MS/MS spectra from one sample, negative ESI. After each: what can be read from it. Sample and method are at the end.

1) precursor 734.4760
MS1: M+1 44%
strong (>30%): 277.2390 [C15H33O4-]
medium (5-30%): 474.3491
weak (<5%): 481.4206
Annotation: Likely the lipid PE 36:6 (C41H70NO8P, [M-H]-). A better scan would help confirm this. Retention 98.3 min. CE 35.

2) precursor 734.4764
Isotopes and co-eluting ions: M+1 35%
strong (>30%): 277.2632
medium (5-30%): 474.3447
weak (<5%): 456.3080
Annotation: Ion formula probably C41H69NO8P-. Some main peaks are unassigned, so the spectrum may be mixed. Retention 98.3 min. CE 35.

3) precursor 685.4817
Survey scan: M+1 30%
strong (>30%): 279.2113 [C21H27-] 280.3233
medium (5-30%): 251.2387 [C17H31O-] 423.4096 424.3527
weak (<5%): 625.2994 639.5519 667.5861 668.7440 671.0466
Annotation: [M-H]- of C38H71O8P; a weak lead is CCCCCCCC=CCCCCCCCC(=O)OCC(COP(=O)(O)OC)OC(=O)CCCCCCCC=CCCCCCCC or something close to it. Likely class: Glycerophospholipids. A better scan would help confirm this. Retention 98.3 min. CE 35.
Possible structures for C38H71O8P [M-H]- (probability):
- CCCCCC=CCC=CCCCCCCCC(=O)OCC(COP(=O)(O)OC)OC(=O)CCCCCCCCCCCCCCC (in silico): 0.12
- CCCCCCC=CCCCCCCCC(=O)OCC(COP(=O)(O)OC)OC(=O)CCCCCCCC=CCCCCCCCC: 0.10
- CCCCCCCC=CCCCCCCCC(=O)OCC(COP(=O)(O)OC)OC(=O)CCCCCCCC=CCCCCCCC: 0.03
- not listed: 0.75

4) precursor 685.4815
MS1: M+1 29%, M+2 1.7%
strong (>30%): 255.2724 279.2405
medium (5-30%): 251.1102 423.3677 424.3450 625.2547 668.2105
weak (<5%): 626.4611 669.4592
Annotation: Ion formula probably C38H70O8P-. A better scan would help confirm this. Some main peaks are unassigned, so the spectrum may be mixed. Retention 98.4 min. CE 35.

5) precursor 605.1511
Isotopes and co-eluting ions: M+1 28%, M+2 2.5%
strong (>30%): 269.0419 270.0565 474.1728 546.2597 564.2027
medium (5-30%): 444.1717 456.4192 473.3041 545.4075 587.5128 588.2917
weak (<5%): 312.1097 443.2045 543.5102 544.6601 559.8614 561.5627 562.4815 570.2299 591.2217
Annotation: Ion formula probably C28H29O15-. Some main peaks are unassigned, so the spectrum may be mixed. Retention 98.5 min. CE 35.

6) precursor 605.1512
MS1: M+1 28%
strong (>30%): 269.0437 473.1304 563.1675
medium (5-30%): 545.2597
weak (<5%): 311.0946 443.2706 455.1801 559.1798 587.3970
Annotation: Ion formula C28H29O15-; adduct and structure open. A better scan would help confirm this. Retention 98.6 min. CE 35.

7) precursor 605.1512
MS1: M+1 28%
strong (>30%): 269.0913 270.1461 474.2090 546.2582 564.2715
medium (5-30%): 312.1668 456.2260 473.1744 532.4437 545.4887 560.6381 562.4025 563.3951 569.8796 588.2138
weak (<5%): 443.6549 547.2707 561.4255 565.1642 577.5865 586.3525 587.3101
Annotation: Ion formula probably C28H29O15-. A better scan would help confirm this. Some main peaks are unassigned, so the spectrum may be mixed. Retention 98.6 min. CE 35.

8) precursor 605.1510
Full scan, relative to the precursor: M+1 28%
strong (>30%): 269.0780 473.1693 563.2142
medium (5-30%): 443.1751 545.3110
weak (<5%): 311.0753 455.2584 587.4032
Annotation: Ion formula probably C28H29O15-. A better scan would help confirm this. Some main peaks are unassigned, so the spectrum may be mixed. Retention 98.6 min. CE 35.

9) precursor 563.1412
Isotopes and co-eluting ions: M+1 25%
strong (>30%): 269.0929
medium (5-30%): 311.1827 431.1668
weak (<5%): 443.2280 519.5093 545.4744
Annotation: Ion formula C26H27O14-; adduct and structure open. A better scan would help confirm this. Some main peaks are unassigned, so the spectrum may be mixed. Retention 98.6 min. CE 35.

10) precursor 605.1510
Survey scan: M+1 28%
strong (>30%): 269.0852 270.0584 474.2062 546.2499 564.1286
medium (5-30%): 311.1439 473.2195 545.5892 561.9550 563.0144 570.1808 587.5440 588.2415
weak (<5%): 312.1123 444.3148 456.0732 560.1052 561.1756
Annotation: Ion formula probably C28H29O15-. Some main peaks are unassigned, so the spectrum may be mixed. Retention 98.6 min. CE 35.

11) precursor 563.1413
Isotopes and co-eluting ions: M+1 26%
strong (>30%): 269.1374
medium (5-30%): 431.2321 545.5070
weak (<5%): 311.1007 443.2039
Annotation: Ion formula C26H27O14-; adduct and structure open. A better scan would help confirm this. Retention 98.7 min. CE 35.

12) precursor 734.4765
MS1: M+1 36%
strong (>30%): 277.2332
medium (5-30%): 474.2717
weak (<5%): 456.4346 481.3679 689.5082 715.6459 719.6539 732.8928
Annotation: Ion formula probably C41H69NO8P-. A better scan would help confirm this. Some main peaks are unassigned, so the spectrum may be mixed. Retention 98.7 min. CE 35.

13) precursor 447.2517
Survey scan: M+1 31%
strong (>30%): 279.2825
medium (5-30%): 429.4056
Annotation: Ion formula C22H40O7P-; adduct and structure open. A better scan would help confirm this. Retention 98.7 min. CE 35.

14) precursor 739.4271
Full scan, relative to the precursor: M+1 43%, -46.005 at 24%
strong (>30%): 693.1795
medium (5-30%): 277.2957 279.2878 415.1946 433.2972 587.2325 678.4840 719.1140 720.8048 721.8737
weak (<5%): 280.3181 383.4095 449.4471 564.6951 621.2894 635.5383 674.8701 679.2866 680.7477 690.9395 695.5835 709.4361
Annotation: Ion formula probably C39H63O13-. Some main peaks are unassigned, so the spectrum may be mixed. Retention 98.8 min. CE 35.

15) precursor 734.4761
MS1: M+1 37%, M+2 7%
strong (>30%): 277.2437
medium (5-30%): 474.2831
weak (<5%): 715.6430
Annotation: Ion formula probably C41H69NO8P-. A better scan would help confirm this. Retention 98.8 min. CE 35.

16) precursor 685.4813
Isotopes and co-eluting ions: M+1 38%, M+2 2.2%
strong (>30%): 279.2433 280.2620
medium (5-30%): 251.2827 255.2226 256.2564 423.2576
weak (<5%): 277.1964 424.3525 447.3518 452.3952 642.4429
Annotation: Ion formula probably C38H70O8P-. A better scan would help confirm this. Retention 98.8 min. CE 35.

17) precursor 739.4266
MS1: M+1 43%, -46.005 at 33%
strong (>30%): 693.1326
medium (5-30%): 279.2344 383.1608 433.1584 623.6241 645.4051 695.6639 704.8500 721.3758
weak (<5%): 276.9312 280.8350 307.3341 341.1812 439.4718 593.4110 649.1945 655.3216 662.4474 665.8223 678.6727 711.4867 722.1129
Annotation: Ion formula probably C39H63O13-. Some main peaks are unassigned, so the spectrum may be mixed. Retention 98.8 min. CE 35.

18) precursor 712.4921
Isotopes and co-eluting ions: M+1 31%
strong (>30%): 253.2408 279.3063 [C20H39-]
medium (5-30%): 281.3419 450.3965 [C28H52NO3-] 459.3386 476.2076 540.2940 693.0500 695.3712
weak (<5%): 282.1679 429.0793 431.2607 448.4931 467.6680 538.2610 611.8499 635.8486 658.5713 668.1158 691.9860 693.6877 694.5060
Annotation: Tentatively the lipid PE 34:3 (C39H72NO8P, [M-H]-). Retention 98.8 min. CE 35.

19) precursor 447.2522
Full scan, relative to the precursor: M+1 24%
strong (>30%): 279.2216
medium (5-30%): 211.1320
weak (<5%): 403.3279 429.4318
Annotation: Ion formula C22H40O7P-; adduct and structure open. A better scan would help confirm this. Some main peaks are unassigned, so the spectrum may be mixed. Retention 98.9 min. CE 35.

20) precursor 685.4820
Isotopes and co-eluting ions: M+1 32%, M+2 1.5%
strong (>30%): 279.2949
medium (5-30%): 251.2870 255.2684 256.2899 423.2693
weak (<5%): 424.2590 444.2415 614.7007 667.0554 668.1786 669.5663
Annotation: Ion formula probably C38H70O8P-. A better scan would help confirm this. Some main peaks are unassigned, so the spectrum may be mixed. Retention 98.9 min. CE 35.

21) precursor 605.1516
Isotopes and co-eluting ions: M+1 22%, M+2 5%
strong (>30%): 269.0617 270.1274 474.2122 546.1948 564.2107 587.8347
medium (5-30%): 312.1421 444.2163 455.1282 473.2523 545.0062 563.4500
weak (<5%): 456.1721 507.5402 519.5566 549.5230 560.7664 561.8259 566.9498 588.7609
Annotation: Ion formula probably C28H29O15-. Some main peaks are unassigned, so the spectrum may be mixed. Retention 99.0 min. CE 35.

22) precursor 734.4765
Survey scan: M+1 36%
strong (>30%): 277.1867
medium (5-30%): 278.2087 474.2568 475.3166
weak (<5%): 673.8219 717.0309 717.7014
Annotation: Ion formula probably C41H69NO8P-. A better scan would help confirm this. Retention 99.0 min. CE 35.

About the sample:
Listed for the study as a whole: Petroselinum crispum, blank sample
MS platform: LTQ-FT (Thermo Fisher Scientific)
Sample metadata: organism: Petroselinum crispum; cultivar: Paramount; tissue: shoot
Project: LC-MS analysis of parsley
